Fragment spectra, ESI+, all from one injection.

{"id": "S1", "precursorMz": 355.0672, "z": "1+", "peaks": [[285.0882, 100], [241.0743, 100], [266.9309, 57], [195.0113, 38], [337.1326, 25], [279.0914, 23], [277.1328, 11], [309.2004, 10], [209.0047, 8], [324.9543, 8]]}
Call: Likely siloxane background ion. This scan alone may not settle the call. Elutes at 325 s.

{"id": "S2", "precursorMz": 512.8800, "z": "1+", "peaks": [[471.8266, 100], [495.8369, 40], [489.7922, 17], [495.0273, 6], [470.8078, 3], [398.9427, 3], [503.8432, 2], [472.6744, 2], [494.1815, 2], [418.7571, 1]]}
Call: Likely inorganic or metal-containing ion. Elutes at 317 s.

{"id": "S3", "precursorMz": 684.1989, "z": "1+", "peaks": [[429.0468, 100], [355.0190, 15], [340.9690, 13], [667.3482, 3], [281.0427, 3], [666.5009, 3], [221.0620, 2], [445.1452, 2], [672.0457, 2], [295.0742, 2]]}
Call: Likely siloxane background ion. This scan alone may not settle the call. Elutes at 219 s.

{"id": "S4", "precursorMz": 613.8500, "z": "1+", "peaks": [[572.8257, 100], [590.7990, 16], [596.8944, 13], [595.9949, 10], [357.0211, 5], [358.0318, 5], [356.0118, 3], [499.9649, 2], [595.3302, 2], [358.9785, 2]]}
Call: Likely inorganic or metal-containing ion. This scan alone may not settle the call. Elutes at 319 s.

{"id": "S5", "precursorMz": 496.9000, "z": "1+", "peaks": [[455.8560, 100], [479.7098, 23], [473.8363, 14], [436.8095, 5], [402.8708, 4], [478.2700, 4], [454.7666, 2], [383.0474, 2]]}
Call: Likely inorganic or metal-containing ion. Elutes at 318 s.

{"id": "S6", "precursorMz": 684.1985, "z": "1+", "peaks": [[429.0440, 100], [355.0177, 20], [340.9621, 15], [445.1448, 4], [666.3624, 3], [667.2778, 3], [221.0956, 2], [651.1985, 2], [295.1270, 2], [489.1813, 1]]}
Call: Likely siloxane background ion. This scan alone may not settle the call. Elutes at 283 s.

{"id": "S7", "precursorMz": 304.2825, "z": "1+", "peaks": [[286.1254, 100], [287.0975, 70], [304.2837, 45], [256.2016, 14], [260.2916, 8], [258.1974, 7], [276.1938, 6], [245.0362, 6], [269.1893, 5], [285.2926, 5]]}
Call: Composition C17H38NO3+; not identified further. This scan alone may not settle the call. Much of the strong signal is not assigned to this ion. Elutes at 294 s.

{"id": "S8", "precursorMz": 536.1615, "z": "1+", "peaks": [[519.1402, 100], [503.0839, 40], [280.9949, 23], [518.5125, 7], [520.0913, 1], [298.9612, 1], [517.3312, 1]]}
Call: Likely siloxane background ion. This scan alone may not settle the call. Elutes at 272 s.

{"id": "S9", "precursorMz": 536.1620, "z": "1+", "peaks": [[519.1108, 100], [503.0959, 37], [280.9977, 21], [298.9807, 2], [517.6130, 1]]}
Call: Likely siloxane background ion. This scan alone may not settle the call. Elutes at 208 s.

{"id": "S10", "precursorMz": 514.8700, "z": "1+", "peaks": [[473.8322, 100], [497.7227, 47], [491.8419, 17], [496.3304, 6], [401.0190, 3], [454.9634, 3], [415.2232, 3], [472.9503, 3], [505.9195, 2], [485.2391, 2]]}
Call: Likely inorganic or metal-containing ion. This scan alone may not settle the call. Elutes at 336 s.

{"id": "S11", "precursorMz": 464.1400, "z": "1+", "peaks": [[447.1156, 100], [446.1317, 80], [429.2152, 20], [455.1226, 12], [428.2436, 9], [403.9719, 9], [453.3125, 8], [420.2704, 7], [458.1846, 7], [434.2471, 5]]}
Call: Candidate ion formulas, none certain: C24H22N3O7+ (31% of fragment height); C27H27ClNO2S+ (34% of fragment height). Under C24H22N3O7+: assigned ions: 447.1156 C24H19N2O7+, 446.1317 C24H20N3O6+. Elutes at 296 s.

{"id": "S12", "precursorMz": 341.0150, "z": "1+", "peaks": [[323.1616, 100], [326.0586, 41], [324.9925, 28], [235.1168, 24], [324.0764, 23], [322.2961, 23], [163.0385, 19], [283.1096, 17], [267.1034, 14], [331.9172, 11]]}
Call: Likely inorganic or metal-containing ion. This scan alone may not settle the call. Elutes at 234 s.

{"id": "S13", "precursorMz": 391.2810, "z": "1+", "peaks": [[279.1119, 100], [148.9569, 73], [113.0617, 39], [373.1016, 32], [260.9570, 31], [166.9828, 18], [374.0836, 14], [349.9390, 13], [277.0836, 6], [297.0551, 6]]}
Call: Best ion formula, uncertain: C24H39O4+. This scan alone may not settle the call. Much of the strong signal is not assigned to this ion. Elutes at 342 s.

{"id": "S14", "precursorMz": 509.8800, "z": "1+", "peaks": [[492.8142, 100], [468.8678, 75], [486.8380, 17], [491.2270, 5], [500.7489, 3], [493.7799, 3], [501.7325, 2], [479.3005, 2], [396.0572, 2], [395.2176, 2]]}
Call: Likely inorganic or metal-containing ion. Elutes at 328 s.

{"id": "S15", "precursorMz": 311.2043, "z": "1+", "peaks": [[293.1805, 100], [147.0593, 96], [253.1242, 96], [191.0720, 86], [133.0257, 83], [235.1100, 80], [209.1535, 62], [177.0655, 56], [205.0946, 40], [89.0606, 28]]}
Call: Best ion formula, uncertain: C14H31O7+. This scan alone may not settle the call. Much of the strong signal is not assigned to this ion. Elutes at 261 s.

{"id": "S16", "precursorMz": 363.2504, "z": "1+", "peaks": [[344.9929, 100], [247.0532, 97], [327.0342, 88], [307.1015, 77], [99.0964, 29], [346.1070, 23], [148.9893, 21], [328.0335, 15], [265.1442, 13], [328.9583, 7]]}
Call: Best ion formula, uncertain: C22H35O4+. This scan alone may not settle the call. Much of the strong signal is not assigned to this ion. Elutes at 253 s.

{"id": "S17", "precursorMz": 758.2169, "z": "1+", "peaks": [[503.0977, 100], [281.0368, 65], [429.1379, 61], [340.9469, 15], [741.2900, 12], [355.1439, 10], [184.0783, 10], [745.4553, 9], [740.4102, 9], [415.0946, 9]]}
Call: Likely siloxane background ion. This scan alone may not settle the call. Elutes at 226 s.

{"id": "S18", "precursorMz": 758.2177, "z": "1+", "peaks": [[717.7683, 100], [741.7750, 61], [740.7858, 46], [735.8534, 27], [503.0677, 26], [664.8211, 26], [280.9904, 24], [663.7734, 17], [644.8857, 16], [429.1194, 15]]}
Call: Likely siloxane background ion. This scan alone may not settle the call. Elutes at 309 s.

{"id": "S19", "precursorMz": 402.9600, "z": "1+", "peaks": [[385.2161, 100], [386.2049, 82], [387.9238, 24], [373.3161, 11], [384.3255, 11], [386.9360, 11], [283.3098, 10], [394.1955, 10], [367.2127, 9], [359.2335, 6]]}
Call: Likely inorganic or metal-containing ion. This scan alone may not settle the call. Elutes at 254 s.

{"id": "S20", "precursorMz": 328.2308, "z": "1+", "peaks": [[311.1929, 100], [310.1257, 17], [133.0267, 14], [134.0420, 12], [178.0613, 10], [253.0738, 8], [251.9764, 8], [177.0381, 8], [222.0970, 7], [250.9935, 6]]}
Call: Best ion formula, uncertain: C14H34NO7+. This ion alone may not settle the call. Elutes at 266 s.

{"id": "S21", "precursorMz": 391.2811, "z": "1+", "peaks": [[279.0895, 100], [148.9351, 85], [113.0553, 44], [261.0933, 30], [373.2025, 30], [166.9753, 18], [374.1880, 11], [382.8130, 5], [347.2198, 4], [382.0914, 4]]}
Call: Best ion formula, uncertain: C24H39O4+. Much of the strong signal is not assigned to this ion. Elutes at 270 s.

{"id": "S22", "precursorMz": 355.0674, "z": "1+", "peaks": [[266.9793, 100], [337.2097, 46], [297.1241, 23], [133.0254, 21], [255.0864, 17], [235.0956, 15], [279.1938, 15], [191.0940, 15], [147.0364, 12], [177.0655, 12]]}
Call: Likely siloxane background ion. This scan alone may not settle the call. Elutes at 264 s.

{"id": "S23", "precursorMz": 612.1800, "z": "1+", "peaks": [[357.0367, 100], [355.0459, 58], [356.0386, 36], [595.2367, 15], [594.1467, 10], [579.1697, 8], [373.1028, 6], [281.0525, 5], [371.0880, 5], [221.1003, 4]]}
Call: Likely siloxane background ion. This scan alone may not settle the call. Elutes at 251 s.

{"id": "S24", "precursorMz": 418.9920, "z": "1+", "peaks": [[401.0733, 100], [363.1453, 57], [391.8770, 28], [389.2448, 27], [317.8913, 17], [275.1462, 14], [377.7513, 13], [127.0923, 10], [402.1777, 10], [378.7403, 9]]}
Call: Likely inorganic or metal-containing ion. This scan alone may not settle the call. Elutes at 306 s.

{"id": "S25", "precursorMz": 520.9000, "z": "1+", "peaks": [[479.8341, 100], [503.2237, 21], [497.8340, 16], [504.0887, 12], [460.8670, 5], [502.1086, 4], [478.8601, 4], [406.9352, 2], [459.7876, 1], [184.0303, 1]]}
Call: Likely inorganic or metal-containing ion. Elutes at 320 s.

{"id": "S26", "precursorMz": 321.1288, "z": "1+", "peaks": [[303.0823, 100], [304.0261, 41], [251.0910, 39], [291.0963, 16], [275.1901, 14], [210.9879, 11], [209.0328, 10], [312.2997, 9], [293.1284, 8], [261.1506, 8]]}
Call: Best ion formula, uncertain: C15H22NaO6+. This scan alone may not settle the call. Much of the strong signal is not assigned to this ion. Elutes at 301 s.

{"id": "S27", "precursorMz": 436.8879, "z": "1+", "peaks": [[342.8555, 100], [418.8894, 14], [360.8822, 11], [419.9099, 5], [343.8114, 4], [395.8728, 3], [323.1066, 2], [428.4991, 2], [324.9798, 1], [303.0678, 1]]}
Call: Likely inorganic or metal-containing ion. Elutes at 312 s.

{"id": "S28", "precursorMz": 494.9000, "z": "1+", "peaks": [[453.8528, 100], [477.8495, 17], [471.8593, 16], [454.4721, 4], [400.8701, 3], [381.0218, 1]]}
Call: Likely inorganic or metal-containing ion. Elutes at 311 s.

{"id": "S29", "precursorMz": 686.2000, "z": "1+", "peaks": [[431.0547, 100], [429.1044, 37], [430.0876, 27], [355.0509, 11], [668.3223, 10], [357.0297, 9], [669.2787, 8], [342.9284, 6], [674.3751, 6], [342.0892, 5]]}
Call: Candidate ion formulas, none certain: C31H37NNaO15+ (61% of fragment height). Elutes at 299 s.

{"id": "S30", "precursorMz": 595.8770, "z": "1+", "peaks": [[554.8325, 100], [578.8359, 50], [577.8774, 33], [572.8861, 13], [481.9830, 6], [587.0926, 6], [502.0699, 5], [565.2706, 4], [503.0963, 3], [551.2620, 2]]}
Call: Likely inorganic or metal-containing ion. Elutes at 338 s.

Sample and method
Species: Homo sapiens
MS platform: LTQ Orbitrap Velos
Preparation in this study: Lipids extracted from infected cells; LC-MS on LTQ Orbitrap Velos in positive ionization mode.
Run details: dose: MOI 5; material: cells; strain: 2B4; treatment: icSARS-CoV delta ORF6 mutant infection; time: 12 h post-infection; method: lipidomics, positive ionization, LTQ Orbitrap Velos
Dataset: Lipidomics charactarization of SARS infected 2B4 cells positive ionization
Keywords: proteomics
Repository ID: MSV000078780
